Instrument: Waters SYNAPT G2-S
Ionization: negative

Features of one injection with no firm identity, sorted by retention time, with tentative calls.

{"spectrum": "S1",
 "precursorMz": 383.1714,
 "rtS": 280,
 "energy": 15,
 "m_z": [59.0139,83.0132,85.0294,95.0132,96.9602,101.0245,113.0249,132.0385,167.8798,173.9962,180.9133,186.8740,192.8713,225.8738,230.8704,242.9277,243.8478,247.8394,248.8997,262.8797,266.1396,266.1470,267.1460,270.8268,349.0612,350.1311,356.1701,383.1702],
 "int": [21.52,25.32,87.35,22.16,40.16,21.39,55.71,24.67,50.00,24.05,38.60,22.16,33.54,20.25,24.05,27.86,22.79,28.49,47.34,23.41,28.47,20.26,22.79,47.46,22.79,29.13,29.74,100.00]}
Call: Ion formula probably C19H27O8-. Some main peaks are unassigned, so the spectrum may be mixed.

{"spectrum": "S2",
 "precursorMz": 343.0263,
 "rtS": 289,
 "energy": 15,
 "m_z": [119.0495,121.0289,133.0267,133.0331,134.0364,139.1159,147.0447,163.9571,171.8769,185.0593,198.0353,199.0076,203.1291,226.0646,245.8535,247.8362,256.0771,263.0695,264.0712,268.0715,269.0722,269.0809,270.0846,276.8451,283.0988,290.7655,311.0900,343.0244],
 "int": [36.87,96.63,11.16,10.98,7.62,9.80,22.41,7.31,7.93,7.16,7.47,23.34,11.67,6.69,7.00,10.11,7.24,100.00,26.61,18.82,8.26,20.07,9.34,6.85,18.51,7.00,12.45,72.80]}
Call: Tentatively O=S(=O)(O)Oc1ccc(C2COc3cc(O)ccc3C2)cc1 or a related isomer (C15H14O6S, [M+Na-2H]-). This ion alone may not settle the call.
Peak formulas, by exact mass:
  m/z 119.0495 C8H7O-
  m/z 121.0289 C7H5O2-
  m/z 133.0267 C6H6NaO2-
  m/z 147.0447 C9H7O2-
  m/z 199.0076 C8H7O4S-
  m/z 263.0695 C15H12NaO3- (SO3 lost)
  m/z 343.0244 C15H12NaO6S- precursor

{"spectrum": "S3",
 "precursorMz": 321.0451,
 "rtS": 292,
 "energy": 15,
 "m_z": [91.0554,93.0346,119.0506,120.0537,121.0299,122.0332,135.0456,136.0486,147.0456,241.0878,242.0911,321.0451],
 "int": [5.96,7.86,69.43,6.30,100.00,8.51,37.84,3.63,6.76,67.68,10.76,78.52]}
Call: Tentatively O=S(=O)(O)Oc1ccc(C2COc3cc(O)ccc3C2)cc1 or a related isomer (C15H14O6S, [M-H]-).
Ranked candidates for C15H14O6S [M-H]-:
  O=S(=O)(O)Oc1ccc(C2COc3cc(O)ccc3C2)cc1, p=0.29
  O=S(=O)(O)Oc1ccc(C2CCc3ccc(O)cc3O2)cc1 (in silico), p=0.03
  none of these, p=0.68
Peak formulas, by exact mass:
  m/z 91.0554 C7H7-
  m/z 93.0346 C6H5O-
  m/z 119.0506 C8H7O-
  m/z 121.0299 C7H5O2-
  m/z 135.0456 C8H7O2-
  m/z 147.0456 C9H7O2-
  m/z 241.0878 C15H13O3- (SO3 lost)
  m/z 321.0451 C15H13O6S- precursor

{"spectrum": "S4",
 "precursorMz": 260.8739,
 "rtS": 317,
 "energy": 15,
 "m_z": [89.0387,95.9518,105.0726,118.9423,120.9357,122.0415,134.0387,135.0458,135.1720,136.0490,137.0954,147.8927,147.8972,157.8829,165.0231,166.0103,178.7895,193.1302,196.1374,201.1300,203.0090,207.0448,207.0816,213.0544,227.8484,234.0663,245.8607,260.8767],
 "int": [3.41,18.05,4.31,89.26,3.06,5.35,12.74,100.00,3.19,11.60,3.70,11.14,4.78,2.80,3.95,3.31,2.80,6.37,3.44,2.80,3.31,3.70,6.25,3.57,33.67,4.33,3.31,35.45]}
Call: Reads as inorganic or metal-containing ion.

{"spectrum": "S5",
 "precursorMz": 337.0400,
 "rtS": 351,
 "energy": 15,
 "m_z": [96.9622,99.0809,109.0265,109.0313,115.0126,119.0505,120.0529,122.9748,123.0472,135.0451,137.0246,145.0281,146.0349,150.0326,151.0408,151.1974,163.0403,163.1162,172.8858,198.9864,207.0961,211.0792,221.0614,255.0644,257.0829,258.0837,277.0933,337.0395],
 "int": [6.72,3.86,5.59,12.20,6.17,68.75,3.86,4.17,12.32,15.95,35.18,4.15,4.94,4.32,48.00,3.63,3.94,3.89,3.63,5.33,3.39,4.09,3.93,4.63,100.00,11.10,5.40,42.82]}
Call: Ion formula probably C15H13O7S-.
Peak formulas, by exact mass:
  m/z 119.0505 C8H7O-
  m/z 122.9748 C2H3O4S-
  m/z 135.0451 C8H7O2-
  m/z 137.0246 C7H5O3-
  m/z 145.0281 C9H5O2-
  m/z 151.0408 C8H7O3-
  m/z 255.0644 C15H11O4- (H2O3S lost)
  m/z 257.0829 C15H13O4- (SO3 lost)
  m/z 337.0395 C15H13O7S- precursor

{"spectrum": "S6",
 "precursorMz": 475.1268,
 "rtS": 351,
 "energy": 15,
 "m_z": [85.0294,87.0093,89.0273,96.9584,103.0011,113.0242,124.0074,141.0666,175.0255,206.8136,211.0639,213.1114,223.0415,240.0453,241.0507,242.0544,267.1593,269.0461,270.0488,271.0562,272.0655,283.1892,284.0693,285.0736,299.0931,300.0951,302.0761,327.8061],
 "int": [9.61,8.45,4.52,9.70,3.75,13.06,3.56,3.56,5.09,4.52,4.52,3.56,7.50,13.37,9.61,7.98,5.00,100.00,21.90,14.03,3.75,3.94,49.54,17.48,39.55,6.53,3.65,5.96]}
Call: Ion formula probably C23H23O11-.
Ranked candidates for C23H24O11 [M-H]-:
  COc1ccc2c(c1OC)OC1c3ccc(OC4OC(C(=O)O)C(O)C(O)C4O)cc3OCC21, p=0.13
  none of these, p=0.87
Peak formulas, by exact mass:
  m/z 85.0294 C4H5O2-
  m/z 87.0093 C3H3O3-
  m/z 113.0242 C5H5O3-
  m/z 175.0255 C6H7O6-
  m/z 241.0507 C14H9O4-
  m/z 269.0461 C15H9O5-
  m/z 299.0931 C17H15O5-

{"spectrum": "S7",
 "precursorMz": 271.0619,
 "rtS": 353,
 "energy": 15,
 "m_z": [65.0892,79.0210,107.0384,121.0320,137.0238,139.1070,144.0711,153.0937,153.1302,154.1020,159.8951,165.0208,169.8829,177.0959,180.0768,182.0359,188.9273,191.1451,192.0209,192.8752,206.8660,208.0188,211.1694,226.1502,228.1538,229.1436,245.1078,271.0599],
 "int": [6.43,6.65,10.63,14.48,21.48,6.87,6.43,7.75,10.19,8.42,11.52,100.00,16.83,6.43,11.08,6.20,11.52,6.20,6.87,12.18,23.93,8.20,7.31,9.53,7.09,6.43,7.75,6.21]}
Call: Ion formula probably C15H11O5-.

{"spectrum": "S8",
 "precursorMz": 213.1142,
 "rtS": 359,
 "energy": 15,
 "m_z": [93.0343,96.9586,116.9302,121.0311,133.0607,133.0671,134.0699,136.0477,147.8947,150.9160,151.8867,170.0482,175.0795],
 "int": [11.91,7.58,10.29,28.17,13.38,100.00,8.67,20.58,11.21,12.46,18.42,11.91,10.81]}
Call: Ion formula probably C11H17O4-. This scan alone may not settle the call.
